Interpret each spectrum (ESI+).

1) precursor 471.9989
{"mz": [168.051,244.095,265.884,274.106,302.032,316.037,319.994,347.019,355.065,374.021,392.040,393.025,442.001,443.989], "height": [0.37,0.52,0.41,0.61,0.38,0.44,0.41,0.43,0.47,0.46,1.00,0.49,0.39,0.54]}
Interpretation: Mass differences fit SO3 to 392.040, H3PO4 to 374.021. RT 3.9 min.

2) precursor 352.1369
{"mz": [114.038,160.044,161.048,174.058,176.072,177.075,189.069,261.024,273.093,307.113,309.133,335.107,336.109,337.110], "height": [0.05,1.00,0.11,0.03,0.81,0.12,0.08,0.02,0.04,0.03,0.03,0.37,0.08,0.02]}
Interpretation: Mass differences fit NH3 to 335.107. Peaks explained: 335.107 C16H19N2O4S+, 176.072 C10H10NO2+, 160.044 C6H10NO2S+, 114.038 C5H8NS+. Likely Penicillin G, CC1(C)SC2C(NC(=O)Cc3ccccc3)C(=O)N2C1C(=O)O or a close isomer (C16H18N2O4S, [M+NH4]+). RT 3.7 min.
Structure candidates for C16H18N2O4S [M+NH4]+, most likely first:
  Penicillin G, CC1(C)SC2C(NC(=O)Cc3ccccc3)C(=O)N2C1C(=O)O, p=0.84
  none of these, p=0.16

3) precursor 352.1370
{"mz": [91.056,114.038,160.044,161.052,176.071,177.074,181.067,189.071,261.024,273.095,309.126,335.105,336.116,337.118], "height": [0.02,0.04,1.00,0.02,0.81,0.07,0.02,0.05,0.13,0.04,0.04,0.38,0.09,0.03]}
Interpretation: Assigned ions: 335.105 C16H19N2O4S+, 309.126 C15H21N2O3S+, 176.071 C10H10NO2+, 160.044 C6H10NO2S+. Likely Penicillin G, CC1(C)SC2C(NC(=O)Cc3ccccc3)C(=O)N2C1C(=O)O or a close isomer (C16H18N2O4S, [M+NH4]+). RT 3.8 min.
Structure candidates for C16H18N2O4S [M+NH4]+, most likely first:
  Penicillin G, CC1(C)SC2C(NC(=O)Cc3ccccc3)C(=O)N2C1C(=O)O, p=0.83
  none of these, p=0.17

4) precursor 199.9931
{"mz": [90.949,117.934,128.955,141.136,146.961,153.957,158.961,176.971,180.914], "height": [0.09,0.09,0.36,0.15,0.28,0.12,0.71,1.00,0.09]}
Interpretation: Likely inorganic or metal-containing ion. RT 4.0 min.

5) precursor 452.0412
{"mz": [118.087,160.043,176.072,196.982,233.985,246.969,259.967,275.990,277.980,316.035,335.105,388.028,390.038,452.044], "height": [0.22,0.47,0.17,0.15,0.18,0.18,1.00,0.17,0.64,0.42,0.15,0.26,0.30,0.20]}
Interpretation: By mass alone: 118.087 C5H12NO2+. Ranked ion formulas (unconfirmed): C17H14N3O10S+ (96% of fragment height). RT 3.7 min.

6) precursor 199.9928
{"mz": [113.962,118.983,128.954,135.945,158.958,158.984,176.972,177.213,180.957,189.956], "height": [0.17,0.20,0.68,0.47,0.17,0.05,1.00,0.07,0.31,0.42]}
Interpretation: Likely inorganic or metal-containing ion. A better scan would help confirm this. RT 5.2 min.

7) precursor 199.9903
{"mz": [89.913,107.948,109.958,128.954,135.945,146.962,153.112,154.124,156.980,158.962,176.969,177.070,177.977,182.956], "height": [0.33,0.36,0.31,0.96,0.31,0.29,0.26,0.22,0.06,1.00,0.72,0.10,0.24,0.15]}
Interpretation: Likely inorganic or metal-containing ion. RT 4.1 min.

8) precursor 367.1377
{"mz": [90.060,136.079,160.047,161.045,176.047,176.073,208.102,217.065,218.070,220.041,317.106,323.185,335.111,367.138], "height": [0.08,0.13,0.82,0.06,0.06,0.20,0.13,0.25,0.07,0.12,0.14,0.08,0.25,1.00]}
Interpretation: Mass differences fit CH4O to 335.111. Ion formula C17H23N2O5S+; adduct and structure open. A better scan would help confirm this. RT 3.7 min.

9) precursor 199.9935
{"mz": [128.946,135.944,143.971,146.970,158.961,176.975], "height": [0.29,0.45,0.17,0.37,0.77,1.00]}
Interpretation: Likely inorganic or metal-containing ion. RT 5.0 min.

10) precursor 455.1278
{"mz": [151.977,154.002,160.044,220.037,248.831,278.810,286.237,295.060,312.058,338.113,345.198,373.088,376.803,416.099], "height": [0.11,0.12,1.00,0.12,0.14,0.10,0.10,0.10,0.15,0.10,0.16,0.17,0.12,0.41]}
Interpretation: Ion formula probably C23H23N2O6S+. A better scan would help confirm this. RT 5.3 min.
Structure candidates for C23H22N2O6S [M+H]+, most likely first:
  Carfecillin, CC1(C)SC2C(NC(=O)C(C(=O)Oc3ccccc3)c3ccccc3)C(=O)N2C1C(=O)O, p=0.37
  none of these, p=0.63

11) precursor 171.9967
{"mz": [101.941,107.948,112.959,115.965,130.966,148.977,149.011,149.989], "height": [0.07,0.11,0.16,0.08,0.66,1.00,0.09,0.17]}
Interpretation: Likely inorganic or metal-containing ion. A better scan would help confirm this. RT 4.0 min.

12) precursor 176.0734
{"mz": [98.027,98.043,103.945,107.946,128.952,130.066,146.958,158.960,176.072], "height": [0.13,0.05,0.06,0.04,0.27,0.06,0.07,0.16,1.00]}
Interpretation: Mass differences fit CH2O2 to 130.066, C6H6 to 98.027. Ion formula probably C10H10NO2+. A better scan would help confirm this. RT 3.8 min.

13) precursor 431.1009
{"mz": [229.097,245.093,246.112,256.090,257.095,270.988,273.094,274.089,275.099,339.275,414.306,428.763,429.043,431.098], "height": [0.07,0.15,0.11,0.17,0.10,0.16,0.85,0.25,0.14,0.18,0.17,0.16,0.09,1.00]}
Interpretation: Tentatively O=C1C=CC(=C(c2ccc(O)cc2)c2ccccc2S(=O)(=O)Oc2ccccc2)C=C1 (C25H18O5S, [M+H]+). A better scan would help confirm this. RT 4.7 min.
Structure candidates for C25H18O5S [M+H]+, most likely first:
  O=C1C=CC(=C(c2ccc(O)cc2)c2ccccc2S(=O)(=O)Oc2ccccc2)C=C1, p=0.60
  none of these, p=0.40

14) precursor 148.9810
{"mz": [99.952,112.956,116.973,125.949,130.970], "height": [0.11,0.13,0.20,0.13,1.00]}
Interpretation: Likely inorganic or metal-containing ion. RT 4.1 min.

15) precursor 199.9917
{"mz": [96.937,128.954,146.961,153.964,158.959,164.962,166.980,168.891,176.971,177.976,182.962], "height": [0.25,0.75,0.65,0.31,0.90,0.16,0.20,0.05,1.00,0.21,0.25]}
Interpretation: Likely inorganic or metal-containing ion. RT 4.1 min.

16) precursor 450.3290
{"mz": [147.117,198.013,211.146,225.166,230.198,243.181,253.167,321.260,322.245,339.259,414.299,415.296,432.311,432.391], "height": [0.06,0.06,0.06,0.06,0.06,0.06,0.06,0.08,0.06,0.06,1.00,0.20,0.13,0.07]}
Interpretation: Fragment formulas: 432.311 C26H42NO4+, 414.299 C26H40NO3+. C26H44NO5+; most likely C26H43NO5 as [M+H]+. No structure assigned. RT 4.9 min.
Structure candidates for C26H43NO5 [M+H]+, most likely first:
  glycodeoxycholic acid, CC(CCC(=O)NCC(=O)O)C1CCC2C3CCC4CC(O)CCC4(C)C3CC(O)C12C, p=0.30
  none of these, p=0.70

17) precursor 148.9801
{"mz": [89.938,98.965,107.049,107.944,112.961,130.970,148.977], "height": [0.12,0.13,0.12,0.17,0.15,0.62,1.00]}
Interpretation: Likely inorganic or metal-containing ion. A better scan would help confirm this. RT 3.9 min.

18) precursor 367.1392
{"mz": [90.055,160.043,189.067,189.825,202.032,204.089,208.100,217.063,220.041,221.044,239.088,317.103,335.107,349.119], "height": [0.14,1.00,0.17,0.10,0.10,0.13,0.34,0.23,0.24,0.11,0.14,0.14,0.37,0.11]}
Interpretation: Tentatively COC(=O)C(NC(=O)Cc1ccccc1)C1NC(C(=O)O)C(C)(C)S1 (C17H22N2O5S, [M+H]+). A better scan would help confirm this. RT 3.7 min.
Structure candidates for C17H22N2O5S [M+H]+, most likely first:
  COC(=O)C(NC(=O)Cc1ccccc1)C1NC(C(=O)O)C(C)(C)S1, p=0.61
  none of these, p=0.39

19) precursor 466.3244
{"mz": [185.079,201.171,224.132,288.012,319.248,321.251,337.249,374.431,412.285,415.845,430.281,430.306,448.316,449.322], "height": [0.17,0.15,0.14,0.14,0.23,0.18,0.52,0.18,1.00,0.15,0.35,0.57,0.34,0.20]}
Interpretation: Mass differences fit H2O to 448.316. Ion formula C26H44NO6+; adduct and structure open. A better scan would help confirm this. RT 4.3 min.

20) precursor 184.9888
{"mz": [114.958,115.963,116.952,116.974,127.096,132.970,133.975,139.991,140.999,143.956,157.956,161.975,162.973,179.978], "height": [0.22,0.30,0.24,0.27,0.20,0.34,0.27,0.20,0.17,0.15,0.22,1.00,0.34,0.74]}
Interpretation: Likely inorganic or metal-containing ion. RT 5.2 min.

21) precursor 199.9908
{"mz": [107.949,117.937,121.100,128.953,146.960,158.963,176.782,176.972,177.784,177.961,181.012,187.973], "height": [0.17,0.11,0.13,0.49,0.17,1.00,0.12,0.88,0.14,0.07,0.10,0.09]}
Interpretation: Likely inorganic or metal-containing ion. RT 4.0 min.

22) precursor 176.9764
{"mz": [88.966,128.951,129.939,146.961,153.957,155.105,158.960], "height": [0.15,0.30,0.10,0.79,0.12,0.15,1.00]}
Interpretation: Likely inorganic or metal-containing ion. RT 4.4 min.

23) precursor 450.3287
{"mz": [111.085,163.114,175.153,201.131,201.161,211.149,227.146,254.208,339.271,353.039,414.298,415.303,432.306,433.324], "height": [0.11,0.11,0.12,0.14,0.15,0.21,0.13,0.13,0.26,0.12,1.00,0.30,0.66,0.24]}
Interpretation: Assigned ions: 414.298 C26H40NO3+, 339.271 C24H35O+, 227.146 C16H19O+, 211.149 C16H19+, 163.114 C11H15O+. C26H44NO5+; most likely C26H43NO5 as [M+H]+. No structure assigned. RT 4.8 min.

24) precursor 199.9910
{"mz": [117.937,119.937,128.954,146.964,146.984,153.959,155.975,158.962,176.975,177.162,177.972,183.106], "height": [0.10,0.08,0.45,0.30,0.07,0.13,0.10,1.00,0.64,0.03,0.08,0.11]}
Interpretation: Likely inorganic or metal-containing ion. RT 3.7 min.

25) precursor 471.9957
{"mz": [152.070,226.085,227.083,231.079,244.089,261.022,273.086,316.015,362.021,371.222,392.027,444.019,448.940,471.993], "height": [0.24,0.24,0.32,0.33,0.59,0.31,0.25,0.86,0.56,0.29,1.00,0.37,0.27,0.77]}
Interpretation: Mass differences fit HPO3 to 392.027. RT 3.9 min.

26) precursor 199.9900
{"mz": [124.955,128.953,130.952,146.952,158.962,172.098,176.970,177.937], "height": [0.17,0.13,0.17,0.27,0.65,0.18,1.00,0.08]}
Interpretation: Likely inorganic or metal-containing ion. RT 5.2 min.

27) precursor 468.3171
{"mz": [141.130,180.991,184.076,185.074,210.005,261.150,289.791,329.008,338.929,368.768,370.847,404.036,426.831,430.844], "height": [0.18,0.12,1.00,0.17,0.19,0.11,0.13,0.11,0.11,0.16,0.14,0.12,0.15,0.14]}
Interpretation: Ion formula probably C22H47NO7P+. Class: Glycerophospholipids. A better scan would help confirm this. RT 5.3 min.

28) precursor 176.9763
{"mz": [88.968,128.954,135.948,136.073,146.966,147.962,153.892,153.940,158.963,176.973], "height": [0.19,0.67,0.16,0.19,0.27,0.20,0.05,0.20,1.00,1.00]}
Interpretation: Likely inorganic or metal-containing ion. RT 4.4 min.

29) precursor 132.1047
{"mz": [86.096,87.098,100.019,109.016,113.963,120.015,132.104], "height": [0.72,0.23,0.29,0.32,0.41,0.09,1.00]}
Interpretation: C6H14NO2+; most likely C6H13NO2 as [M+H]+. No structure assigned. RT 4.3 min.

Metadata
Source: Homo sapiens
Mass spectrometer: maXis
Study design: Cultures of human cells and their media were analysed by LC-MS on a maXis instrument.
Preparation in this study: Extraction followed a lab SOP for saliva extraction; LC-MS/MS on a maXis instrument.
Method: maXis
Material: cell culture
Dataset: Human cell cultures
